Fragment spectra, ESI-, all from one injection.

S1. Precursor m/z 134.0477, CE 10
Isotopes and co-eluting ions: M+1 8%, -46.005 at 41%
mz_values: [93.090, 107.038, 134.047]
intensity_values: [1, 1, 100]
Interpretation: Precursor loses HCN to 107.038. Ion formula probably C5H4N5-. A better scan would help confirm this. Retention time: 0.0 min.

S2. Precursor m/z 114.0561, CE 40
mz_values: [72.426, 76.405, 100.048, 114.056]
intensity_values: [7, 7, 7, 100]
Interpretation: Ion formula C5H8NO2-; adduct and structure open. A better scan would help confirm this. Retention time: 0.0 min.

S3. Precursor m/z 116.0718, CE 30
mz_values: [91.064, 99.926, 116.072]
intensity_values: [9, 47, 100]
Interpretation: Ion formula C5H10NO2-; adduct and structure open. A better scan would help confirm this. The spectrum may be mixed. Retention time: 0.0 min.

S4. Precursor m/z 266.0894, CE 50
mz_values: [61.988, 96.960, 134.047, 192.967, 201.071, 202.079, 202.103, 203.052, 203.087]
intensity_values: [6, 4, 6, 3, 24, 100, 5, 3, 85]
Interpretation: Ion formula probably C10H12N5O4-. Some main peaks are unassigned, so the spectrum may be mixed. Retention time: 0.1 min.

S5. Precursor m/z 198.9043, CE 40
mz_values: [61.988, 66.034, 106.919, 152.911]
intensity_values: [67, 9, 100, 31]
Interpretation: Likely inorganic or metal-containing ion. Retention time: 0.1 min.

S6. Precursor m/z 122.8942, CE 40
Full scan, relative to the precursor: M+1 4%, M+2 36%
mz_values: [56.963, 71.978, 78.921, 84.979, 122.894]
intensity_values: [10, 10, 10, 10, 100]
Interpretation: Likely inorganic or metal-containing ion. Retention time: 0.1 min.

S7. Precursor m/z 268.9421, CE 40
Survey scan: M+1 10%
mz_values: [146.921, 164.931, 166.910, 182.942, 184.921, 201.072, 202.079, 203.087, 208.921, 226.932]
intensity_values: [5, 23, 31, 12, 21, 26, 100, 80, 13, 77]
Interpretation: Precursor loses C2H2O to 226.932, C2H4O2 to 208.921, C3H2O3 to 182.942. No confident formula. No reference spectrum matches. Retention time: 0.1 min.

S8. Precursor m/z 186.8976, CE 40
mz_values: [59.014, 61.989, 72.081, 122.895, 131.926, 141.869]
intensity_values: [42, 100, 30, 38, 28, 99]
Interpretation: Likely inorganic or metal-containing ion. Retention time: 0.1 min.

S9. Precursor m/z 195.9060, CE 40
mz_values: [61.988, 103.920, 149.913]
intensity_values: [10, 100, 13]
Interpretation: Likely inorganic or metal-containing ion. Retention time: 0.1 min.

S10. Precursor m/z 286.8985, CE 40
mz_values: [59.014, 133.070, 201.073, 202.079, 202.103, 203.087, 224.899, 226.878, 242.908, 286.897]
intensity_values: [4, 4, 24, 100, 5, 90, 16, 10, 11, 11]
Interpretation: Precursor loses CO2 to 242.908, C2H4O2 to 226.878. No confident formula. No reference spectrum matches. Retention time: 0.1 min.

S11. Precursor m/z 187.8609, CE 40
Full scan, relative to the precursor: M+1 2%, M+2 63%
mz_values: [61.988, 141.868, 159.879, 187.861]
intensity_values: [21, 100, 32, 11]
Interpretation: Likely inorganic or metal-containing ion. Retention time: 0.1 min.

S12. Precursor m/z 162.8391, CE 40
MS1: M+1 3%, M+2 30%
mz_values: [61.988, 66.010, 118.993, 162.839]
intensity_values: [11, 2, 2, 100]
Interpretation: Likely inorganic or metal-containing ion. Retention time: 0.2 min.

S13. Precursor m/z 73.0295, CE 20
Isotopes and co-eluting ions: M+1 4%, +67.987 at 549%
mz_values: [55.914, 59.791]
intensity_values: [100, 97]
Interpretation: Ion formula C3H5O2-; adduct and structure open. A better scan would help confirm this. Some main peaks are unassigned, so the spectrum may be mixed. Retention time: 0.2 min.

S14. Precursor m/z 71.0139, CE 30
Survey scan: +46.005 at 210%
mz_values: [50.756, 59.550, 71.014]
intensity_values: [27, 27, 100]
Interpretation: Ion formula C3H3O2-; adduct and structure open. Possibly formed in the source. Retention time: 0.2 min.

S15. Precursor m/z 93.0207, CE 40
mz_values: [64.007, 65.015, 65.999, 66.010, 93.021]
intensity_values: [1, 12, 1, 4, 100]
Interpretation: Precursor loses HCN to 66.010. Ion C3HN4-, likely [M-H]- of C3H2N4; structure open. Retention time: 0.2 min.

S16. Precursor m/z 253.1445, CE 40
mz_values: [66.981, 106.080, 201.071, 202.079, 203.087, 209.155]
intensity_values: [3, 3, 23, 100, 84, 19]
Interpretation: Ion formula C14H21O4-; adduct and structure open. A better scan would help confirm this. Some main peaks are unassigned, so the spectrum may be mixed. The spectrum may be mixed. Retention time: 0.3 min.

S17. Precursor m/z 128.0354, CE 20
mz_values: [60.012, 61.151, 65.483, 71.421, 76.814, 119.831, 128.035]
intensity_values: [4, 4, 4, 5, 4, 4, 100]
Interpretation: Ion formula probably C5H6NO3-. A better scan would help confirm this. Retention time: 0.3 min.

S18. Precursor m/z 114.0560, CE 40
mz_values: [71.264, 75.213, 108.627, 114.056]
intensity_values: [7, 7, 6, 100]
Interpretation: Ion formula C5H8NO2-; adduct and structure open. A better scan would help confirm this. Retention time: 0.3 min.

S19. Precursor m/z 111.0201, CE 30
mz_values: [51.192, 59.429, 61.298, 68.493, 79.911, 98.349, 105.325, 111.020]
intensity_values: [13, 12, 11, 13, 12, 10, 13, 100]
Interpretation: Ion formula C4H3N2O2-; adduct and structure open. A better scan would help confirm this. Retention time: 0.3 min.

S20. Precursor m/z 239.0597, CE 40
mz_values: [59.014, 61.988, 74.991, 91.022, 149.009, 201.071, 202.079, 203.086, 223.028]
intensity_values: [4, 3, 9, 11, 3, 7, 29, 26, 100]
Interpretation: Formula candidates: C8H15O6S-, score 0.37. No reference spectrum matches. Retention time: 0.3 min.

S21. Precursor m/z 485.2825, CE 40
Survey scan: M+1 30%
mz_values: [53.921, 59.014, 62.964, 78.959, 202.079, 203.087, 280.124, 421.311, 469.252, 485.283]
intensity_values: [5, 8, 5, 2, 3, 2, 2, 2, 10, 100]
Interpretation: Assigned ions: 469.252 C28H38O4P-, 78.959 O3P-. Ion C29H42O4P-, likely [M-H]- of C29H43O4P; structure open. Retention time: 0.3 min.
Structure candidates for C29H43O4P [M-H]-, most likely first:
CC(C)(C)c1cc2c(c(C(C)(C)C)c1)OP(=O)(O)Oc1c(cc(C(C)(C)C)cc1C(C)(C)C)C2: 34%
CC(C)(C)c1cc(C(C)(C)C)c2cc1Cc1cc(c(C(C)(C)C)cc1C(C)(C)C)OP(=O)(O)O2: 6%
CC(C)(C)c1c2ccc(c1C(C)(C)C)OP(=O)(O)Oc1ccc(c(C(C)(C)C)c1C(C)(C)C)C2: 5%
CC(C)(C)c1cc2c(c(C(C)(C)C)c1)OP(O)Oc1c(cc(C(C)(C)C)c(O)c1C(C)(C)C)C2 (in silico): 5%
not listed: 50%

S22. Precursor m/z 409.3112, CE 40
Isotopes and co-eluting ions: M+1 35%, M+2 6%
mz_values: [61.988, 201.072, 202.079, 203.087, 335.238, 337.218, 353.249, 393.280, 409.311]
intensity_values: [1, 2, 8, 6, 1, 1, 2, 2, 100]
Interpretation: Precursor loses C4H8 to 353.249. Peaks explained: 393.280 C27H37O2-, 353.249 C24H33O2-, 337.218 C23H29O2-, 335.238 C24H31O-. Ion C28H41O2-, likely [M-H]- of C28H42O2; structure open. Retention time: 0.3 min.
Structure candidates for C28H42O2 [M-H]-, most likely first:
2,6-ditert-butyl-4-(3,5-ditert-butyl-4-hydroxyphenyl)phenol, CC(C)(C)c1cc(-c2cc(C(C)(C)C)c(O)c(C(C)(C)C)c2)cc(C(C)(C)C)c1O: 39%
2,4-ditert-butyl-6-(3,5-ditert-butyl-2-hydroxyphenyl)phenol, CC(C)(C)c1cc(-c2cc(C(C)(C)C)cc(C(C)(C)C)c2O)c(O)c(C(C)(C)C)c1: 9%
not listed: 52%

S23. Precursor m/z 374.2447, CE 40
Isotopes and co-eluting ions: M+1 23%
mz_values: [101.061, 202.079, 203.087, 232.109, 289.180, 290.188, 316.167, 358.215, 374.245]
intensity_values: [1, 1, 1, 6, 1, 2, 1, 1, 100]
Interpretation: Fragments: 358.215 C20H28N3O3-, 316.167 C17H22N3O3-, 290.188 C16H24N3O2-, 232.109 C12H14N3O2-. [M-H]- of C21H33N3O3; best candidate, uncertain: CC(C)(C)C(=O)Nc1cc(NC(=O)C(C)(C)C)cc(NC(=O)C(C)(C)C)c1. Retention time: 0.3 min.
Structure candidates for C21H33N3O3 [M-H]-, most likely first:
CC(C)(C)C(=O)Nc1cc(NC(=O)C(C)(C)C)cc(NC(=O)C(C)(C)C)c1: 64%
CC(C)(C)C(=O)Nc1ccc(NC(=O)C(C)(C)C)c(NC(=O)C(C)(C)C)c1: 3%
not listed: 33%

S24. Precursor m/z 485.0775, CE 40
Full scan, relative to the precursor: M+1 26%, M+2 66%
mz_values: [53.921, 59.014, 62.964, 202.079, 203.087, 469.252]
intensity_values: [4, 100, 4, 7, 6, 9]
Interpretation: Small ions: 59.014 C2H3O2-. Formula candidates: C22H23Cl2O8-, score 0.72. The first would be C22H24Cl2O8 as [M-H]-. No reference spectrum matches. Retention time: 0.4 min.

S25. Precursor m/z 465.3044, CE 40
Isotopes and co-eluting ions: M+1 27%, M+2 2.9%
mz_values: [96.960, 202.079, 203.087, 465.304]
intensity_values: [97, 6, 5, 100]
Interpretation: [M-H]- of C27H46O4S; probably cholesterol sulfate, CC(C)CCCC(C)C1CCC2C3CC=C4CC(OS(=O)(=O)O)CCC4(C)C3CCC12C or a near isomer. Retention time: 0.4 min.
Structure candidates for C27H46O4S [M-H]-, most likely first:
cholesterol sulfate, CC(C)CCCC(C)C1CCC2C3CC=C4CC(OS(=O)(=O)O)CCC4(C)C3CCC12C: 41%
CC(CCC(C)(C)C)C1CCC2C3CC=C4CC(OS(=O)(=O)O)CCC4(C)C3CCC12C: 4%
CC(C)CCCC(C)C1CCC2C3CC=C4C(OS(=O)(=O)O)CCCC4(C)C3CCC12C: 4%
not listed: 51%

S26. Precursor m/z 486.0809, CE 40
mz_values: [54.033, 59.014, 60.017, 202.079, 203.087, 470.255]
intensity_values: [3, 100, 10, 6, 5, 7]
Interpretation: Small ions: 59.014 C2H3O2-. Formula candidates: C19H21NO12P-, score 0.54. The first would be C19H22NO12P as [M-H]-. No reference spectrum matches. Retention time: 0.4 min.

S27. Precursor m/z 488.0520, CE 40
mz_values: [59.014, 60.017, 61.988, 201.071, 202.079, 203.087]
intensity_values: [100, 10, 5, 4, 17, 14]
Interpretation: Small ions: 59.014 C2H3O2-. Formula candidates: C18H20NO11P2-, score 0.21; C20H20Cl2NO9-, score 0.14. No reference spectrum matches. The spectrum may be mixed. Retention time: 0.4 min.

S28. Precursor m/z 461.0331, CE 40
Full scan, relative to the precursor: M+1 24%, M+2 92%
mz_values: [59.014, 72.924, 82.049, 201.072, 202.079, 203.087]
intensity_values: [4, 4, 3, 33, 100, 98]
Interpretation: Reads as copper adduct ion (CuC18H22O8S-). Retention time: 0.4 min.

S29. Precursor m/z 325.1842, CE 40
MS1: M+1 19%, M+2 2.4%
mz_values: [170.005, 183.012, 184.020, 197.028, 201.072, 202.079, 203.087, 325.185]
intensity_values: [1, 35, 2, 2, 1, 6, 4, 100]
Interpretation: Fragment formulas: 197.028 C9H9O3S-, 183.012 C8H7O3S-. Tentatively 4-dodecan-6-ylbenzenesulfonic acid, CCCCCCC(CCCCC)c1ccc(S(=O)(=O)O)cc1 or a related isomer (C18H30O3S, [M-H]-). Retention time: 0.4 min.
Structure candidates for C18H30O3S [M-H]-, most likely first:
4-dodecan-3-ylbenzenesulfonic acid, CCCCCCCCCC(CC)c1ccc(S(=O)(=O)O)cc1: 30%
4-dodecan-2-ylbenzenesulfonic acid, CCCCCCCCCCC(C)c1ccc(S(=O)(=O)O)cc1: 9%
4-dodecan-6-ylbenzenesulfonic acid, CCCCCCC(CCCCC)c1ccc(S(=O)(=O)O)cc1: 3%
4-(4,6,8-trimethylnonan-3-yl)benzenesulfonic acid, CCC(c1ccc(S(=O)(=O)O)cc1)C(C)CC(C)CC(C)C: 3%
not listed: 55%

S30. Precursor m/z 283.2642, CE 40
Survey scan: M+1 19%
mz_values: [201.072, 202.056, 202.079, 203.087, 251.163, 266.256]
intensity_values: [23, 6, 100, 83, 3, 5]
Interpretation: Ion formula C18H35O2-; adduct and structure open. Some main peaks are unassigned, so the spectrum may be mixed. Retention time: 0.4 min.

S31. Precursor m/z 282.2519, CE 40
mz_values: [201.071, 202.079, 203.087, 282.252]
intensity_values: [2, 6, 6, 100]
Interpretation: Ion formula C18H33O2-; adduct and structure open. The selected precursor is its M+1 isotope peak. Retention time: 0.4 min.

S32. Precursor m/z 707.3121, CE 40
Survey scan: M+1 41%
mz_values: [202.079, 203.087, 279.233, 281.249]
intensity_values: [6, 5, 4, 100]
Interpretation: Formula candidates: C32H51O17-, score 0.83. The first would be C32H52O17 as [M-H]-. Under C32H51O17-: peaks explained: 281.249 C18H33O2-, 279.233 C18H31O2-. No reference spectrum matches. Retention time: 0.4 min.

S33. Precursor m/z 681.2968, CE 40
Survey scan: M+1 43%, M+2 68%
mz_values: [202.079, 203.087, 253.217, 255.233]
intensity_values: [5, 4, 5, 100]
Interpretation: Formula candidates: C30H49O17-, score 0.84. Under C30H49O17-: fragments: 255.233 C16H31O2-, 253.217 C16H29O2-. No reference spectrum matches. Retention time: 0.4 min.

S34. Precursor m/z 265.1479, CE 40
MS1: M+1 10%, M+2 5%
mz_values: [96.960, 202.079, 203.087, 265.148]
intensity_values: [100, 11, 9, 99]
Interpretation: [M-H]- of C12H26O4S; probably Dodecyl sulfate, CCCCCCCCCCCCOS(=O)(=O)O or a near isomer. Class: Organic sulfuric acids and derivatives. Retention time: 0.4 min.
Structure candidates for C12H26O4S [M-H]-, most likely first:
Dodecyl sulfate, CCCCCCCCCCCCOS(=O)(=O)O: 41%
not listed: 59%

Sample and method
MS platform: Thermo Orbitrap Exploris 120
This injection: run type: pooled QC; chromatography: HILIC; Atlantis Premier BEH Z-HILIC Column (2.1 × 100 mm, 1.7 μm); material: Tumor cells
Study: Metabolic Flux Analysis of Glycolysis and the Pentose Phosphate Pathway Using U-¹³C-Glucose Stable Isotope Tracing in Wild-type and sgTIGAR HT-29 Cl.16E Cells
